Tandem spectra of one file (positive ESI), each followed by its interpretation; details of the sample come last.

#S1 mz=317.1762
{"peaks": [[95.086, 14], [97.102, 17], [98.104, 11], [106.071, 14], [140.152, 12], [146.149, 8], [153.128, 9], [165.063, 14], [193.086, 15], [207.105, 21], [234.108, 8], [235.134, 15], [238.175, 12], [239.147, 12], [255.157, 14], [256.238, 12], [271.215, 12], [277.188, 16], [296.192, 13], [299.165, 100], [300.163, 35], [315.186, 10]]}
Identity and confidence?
Mass differences fit H2O to 299.165. Fragments with one fitting formula: 97.102 C7H13+, 95.086 C7H11+. Elutes at 268 s.

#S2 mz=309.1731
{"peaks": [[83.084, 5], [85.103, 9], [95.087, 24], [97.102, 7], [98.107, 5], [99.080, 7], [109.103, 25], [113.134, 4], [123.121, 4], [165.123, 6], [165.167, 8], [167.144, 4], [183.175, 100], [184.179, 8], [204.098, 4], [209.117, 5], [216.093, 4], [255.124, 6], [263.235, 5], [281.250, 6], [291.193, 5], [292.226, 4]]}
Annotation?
C14H29O5S+; most likely C14H28O5S as [M+H]+. No structure assigned. This scan alone may not settle the call. Confidence 0.71. Elutes at 292 s.
Chance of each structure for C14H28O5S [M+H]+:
- 2-dodecanoyloxyethanesulfonic acid, CCCCCCCCCCCC(=O)OCCS(=O)(=O)O, p=23%
- other, p=77%

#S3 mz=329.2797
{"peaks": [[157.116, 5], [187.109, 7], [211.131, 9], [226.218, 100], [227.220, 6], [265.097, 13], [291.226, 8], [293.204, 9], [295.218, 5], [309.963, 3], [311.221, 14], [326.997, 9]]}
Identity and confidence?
Tentative composition C18H37N2O3+. Another ion of the same compound would help confirm this. Confidence 0.58. Elutes at 265 s.

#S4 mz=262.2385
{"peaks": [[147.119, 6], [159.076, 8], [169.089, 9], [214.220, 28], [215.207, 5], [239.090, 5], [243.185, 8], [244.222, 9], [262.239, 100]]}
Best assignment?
Tentative composition C14H32NO3+. This scan alone may not settle the call. Elutes at 263 s.

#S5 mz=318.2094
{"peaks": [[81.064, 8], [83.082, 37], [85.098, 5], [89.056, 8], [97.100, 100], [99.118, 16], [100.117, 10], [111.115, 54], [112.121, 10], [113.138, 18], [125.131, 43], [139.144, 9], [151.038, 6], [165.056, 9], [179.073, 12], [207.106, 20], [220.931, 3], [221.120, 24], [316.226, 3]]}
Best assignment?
Tentative composition C16H32NO3S+. This scan alone may not settle the call. Confidence 0.87. Elutes at 299 s.

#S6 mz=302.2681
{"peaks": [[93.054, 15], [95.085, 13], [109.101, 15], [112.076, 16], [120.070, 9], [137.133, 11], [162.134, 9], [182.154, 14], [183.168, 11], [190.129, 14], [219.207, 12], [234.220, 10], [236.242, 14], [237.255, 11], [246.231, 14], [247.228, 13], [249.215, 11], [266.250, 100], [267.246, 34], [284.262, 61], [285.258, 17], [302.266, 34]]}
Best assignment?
Tentative composition C17H36NO3+. This scan alone may not settle the call. Elutes at 292 s.

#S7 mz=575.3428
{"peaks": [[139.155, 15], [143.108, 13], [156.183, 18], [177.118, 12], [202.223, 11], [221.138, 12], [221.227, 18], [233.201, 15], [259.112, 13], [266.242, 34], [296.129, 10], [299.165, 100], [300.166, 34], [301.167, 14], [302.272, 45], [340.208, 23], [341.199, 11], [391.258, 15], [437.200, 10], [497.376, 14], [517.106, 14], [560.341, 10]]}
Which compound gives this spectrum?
Fragments with one fitting formula: 143.108 C8H15O2+. Elutes at 291 s.

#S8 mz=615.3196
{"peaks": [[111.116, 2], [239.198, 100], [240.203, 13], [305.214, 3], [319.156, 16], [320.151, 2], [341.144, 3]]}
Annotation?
Tentative composition C26H56NaO10S2+. Likely class: Organic sulfuric acids and derivatives. Confidence 0.79. Elutes at 297 s.
Chance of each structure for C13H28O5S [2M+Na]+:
- 13-hydroxytridecyl hydrogen sulfate, O=S(=O)(O)OCCCCCCCCCCCCCO, p=8%
- CCCCCCCCCCOCCCOS(=O)(=O)O (in silico), p=3%
- other, p=89%

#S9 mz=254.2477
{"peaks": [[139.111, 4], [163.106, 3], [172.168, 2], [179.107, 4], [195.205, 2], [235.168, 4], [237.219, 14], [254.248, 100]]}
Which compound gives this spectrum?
Tentative composition C16H32NO+. This scan alone may not settle the call. Elutes at 295 s.

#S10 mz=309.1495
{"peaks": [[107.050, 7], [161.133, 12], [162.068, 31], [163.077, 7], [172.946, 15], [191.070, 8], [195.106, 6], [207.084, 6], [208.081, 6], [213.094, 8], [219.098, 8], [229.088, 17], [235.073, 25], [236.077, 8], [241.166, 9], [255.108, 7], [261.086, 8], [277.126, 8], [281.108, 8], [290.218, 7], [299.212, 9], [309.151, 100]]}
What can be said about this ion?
Composition C20H21O3+; not identified further. This scan alone may not settle the call. Elutes at 287 s.

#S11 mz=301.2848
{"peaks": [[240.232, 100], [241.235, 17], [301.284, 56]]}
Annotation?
Tentatively lauramidopropyl dimethylamine oxide, CCCCCCCCCCCC(=O)NCCC[N+](C)(C)[O-] or a related isomer (C17H36N2O2, [M+H]+). Confidence 0.65. Elutes at 300 s.
Chance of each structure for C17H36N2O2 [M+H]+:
- lauramidopropyl dimethylamine oxide, CCCCCCCCCCCC(=O)NCCC[N+](C)(C)[O-], p=65%
- other, p=35%

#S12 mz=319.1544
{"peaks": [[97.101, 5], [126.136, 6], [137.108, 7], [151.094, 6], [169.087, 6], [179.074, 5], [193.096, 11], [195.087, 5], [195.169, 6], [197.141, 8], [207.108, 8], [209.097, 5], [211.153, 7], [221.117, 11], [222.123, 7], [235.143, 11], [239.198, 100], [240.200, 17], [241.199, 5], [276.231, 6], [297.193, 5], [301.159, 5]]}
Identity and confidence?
Mass differences fit SO3 to 239.198. Fragments with one fitting formula: 137.108 C8H13N2+. Elutes at 296 s.

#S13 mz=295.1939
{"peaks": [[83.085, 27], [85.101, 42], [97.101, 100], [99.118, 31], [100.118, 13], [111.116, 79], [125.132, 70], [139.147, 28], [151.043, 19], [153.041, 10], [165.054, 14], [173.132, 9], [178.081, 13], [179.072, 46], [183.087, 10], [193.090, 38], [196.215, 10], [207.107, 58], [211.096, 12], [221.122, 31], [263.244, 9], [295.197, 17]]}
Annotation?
C14H31O4S+; most likely C14H30O4S as [M+H]+. No structure assigned. This scan alone may not settle the call. Confidence 0.81. Elutes at 275 s.
Chance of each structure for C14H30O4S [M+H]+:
- sodium-tetradecyl-sulfate, CCCCC(CC)CCC(CC(C)C)OS(=O)(=O)O, p=34%
- other, p=66%

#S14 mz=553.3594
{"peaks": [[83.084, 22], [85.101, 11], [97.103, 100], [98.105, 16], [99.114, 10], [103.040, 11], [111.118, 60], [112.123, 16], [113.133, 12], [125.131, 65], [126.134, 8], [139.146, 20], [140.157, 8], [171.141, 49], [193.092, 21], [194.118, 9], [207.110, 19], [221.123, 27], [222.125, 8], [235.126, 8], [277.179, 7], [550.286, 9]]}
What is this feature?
Fragments with one fitting formula: 125.131 C9H17+, 113.133 C8H17+, 85.101 C6H13+, 83.084 C6H11+. Elutes at 301 s.

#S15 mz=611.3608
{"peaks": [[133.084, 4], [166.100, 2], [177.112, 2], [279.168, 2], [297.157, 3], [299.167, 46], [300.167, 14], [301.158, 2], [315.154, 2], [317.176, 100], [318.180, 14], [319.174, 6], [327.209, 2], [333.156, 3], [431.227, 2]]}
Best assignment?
Tentative composition C28H60NaO8S2+. Confidence 0.67. Elutes at 273 s.

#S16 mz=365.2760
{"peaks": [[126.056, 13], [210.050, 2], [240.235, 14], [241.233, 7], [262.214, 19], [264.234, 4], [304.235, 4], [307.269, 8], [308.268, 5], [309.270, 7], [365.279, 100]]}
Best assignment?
Likely Lauramidopropyl betaine, CCCCCCCCCCCC(=O)NCCC[N+](C)(C)CC(=O)[O-] or a close isomer (C19H38N2O3, [M+Na]+). Likely class: Carboxylic acids and derivatives. Confidence 0.89. Elutes at 279 s.
Chance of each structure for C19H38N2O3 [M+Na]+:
- Lauramidopropyl betaine, CCCCCCCCCCCC(=O)NCCC[N+](C)(C)CC(=O)[O-], p=89%
- other, p=11%

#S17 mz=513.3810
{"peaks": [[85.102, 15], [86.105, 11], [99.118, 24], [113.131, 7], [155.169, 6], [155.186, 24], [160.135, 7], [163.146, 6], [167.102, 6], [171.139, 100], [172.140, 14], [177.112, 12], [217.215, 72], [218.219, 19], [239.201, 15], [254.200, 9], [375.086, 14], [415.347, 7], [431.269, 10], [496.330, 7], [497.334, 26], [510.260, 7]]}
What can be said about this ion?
Fragments with one fitting formula: 171.139 C10H19O2+, 99.118 C7H15+, 85.102 C6H13+. Elutes at 297 s.

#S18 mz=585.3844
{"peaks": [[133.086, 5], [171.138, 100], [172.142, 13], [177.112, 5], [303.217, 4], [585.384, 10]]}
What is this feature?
[M+H]+ of C28H56O12; best candidate, uncertain: CCCCCCCC(=O)OCCOCCOCCOCCOCCOCCOCCOCCOCCOCCO. Confidence 0.55. Elutes at 300 s.
Chance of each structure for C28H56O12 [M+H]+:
- CCCCCCCC(=O)OCCOCCOCCOCCOCCOCCOCCOCCOCCOCCO, p=55%
- CCCCC(CC)C(=O)OCCOCCOCCOCCOCCOCCOCCOCCOCCOCCO, p=11%
- other, p=34%

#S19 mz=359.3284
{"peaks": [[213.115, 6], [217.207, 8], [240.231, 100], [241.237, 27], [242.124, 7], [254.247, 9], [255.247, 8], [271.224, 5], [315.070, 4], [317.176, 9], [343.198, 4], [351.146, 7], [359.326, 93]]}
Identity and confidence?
Tentative composition C20H43N2O3+. This scan alone may not settle the call. Confidence 0.65. Elutes at 289 s.

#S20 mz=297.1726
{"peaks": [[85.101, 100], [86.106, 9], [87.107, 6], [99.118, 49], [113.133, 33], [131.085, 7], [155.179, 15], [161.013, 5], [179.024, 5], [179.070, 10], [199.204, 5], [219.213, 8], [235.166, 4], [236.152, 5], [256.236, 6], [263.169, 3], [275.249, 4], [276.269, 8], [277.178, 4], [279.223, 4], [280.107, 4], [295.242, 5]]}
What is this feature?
Fragments with one fitting formula: 155.179 C11H23+, 131.085 C10H11+, 113.133 C8H17+, 85.101 C6H13+. Elutes at 295 s.

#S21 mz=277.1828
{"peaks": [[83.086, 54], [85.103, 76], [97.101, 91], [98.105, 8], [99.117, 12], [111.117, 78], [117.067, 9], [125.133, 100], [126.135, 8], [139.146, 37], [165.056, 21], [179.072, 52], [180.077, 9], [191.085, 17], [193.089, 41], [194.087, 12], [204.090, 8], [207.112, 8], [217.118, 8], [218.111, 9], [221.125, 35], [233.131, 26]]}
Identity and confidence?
C14H29O3S+; most likely C14H28O3S as [M+H]+. No structure assigned. This scan alone may not settle the call. Confidence 0.74. Elutes at 273 s.
Chance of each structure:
- sodium-tetradecyl-sulfate, CCCCC(CC)CCC(CC(C)C)OS(=O)(=O)O as [M+H-H2O]+, p=17%
- 4,4-bis(2-methylpropyl)cyclohexane-1-sulfonic acid, CC(C)CC1(CC(C)C)CCC(S(=O)(=O)O)CC1 as [M+H]+, p=4%
- other, p=79%

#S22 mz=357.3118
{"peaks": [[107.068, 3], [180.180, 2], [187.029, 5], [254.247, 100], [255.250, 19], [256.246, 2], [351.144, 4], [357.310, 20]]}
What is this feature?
C20H41N2O3+; most likely C20H40N2O3 as [M+H]+. No structure assigned. This scan alone may not settle the call. Confidence 0.88. Elutes at 300 s.
Chance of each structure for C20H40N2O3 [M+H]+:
- carboxymethyl-dimethyl-[3-(tridecanoylamino)propyl]azanium, CCCCCCCCCCCCC(=O)NCCC[N+](C)(C)CC(=O)[O-], p=30%
- carboxymethyl-[4-(dodecylamino)-4-oxobutyl]-dimethylazanium, CCCCCCCCCCCCNC(=O)CCC[N+](C)(C)CC(=O)[O-], p=4%
- other, p=66%

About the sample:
Sample origin: Homo sapiens
Instrument: maXis
Preparation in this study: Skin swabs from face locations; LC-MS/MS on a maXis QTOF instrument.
Run details: material: facial skin swab; time: day 14, 0 hours after use; treatment: Colgate facial cleanser
Project: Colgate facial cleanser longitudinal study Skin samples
